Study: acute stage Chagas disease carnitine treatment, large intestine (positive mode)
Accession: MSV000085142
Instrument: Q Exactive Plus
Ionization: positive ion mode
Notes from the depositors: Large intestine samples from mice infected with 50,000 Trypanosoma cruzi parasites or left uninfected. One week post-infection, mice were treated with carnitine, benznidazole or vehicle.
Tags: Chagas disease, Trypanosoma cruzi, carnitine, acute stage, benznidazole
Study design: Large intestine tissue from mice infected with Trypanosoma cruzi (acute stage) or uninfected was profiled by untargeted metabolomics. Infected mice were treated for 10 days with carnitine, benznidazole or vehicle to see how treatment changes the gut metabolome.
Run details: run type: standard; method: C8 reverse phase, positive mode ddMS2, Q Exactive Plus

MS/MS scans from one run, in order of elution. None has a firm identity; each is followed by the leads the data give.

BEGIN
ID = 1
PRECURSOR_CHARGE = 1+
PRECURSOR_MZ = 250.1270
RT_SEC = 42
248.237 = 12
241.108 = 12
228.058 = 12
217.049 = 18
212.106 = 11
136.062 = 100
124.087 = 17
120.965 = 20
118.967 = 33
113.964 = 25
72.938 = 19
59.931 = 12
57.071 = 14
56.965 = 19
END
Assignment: Small ions: 124.087 C6H10N3+, 57.071 C4H9+.

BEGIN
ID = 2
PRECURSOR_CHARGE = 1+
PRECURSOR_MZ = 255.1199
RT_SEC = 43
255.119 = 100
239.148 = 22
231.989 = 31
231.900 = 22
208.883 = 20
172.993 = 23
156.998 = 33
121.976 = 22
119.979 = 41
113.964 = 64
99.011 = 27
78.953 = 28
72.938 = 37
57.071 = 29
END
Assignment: Small ions: 57.071 C4H9+.

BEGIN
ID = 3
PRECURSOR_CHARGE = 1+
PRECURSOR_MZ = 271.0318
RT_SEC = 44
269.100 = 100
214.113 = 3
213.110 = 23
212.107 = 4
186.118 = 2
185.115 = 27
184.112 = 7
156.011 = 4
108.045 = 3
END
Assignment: Ion formula C9H11N4O2S2+; adduct and structure open. Some main peaks are unassigned, so the spectrum may be mixed.
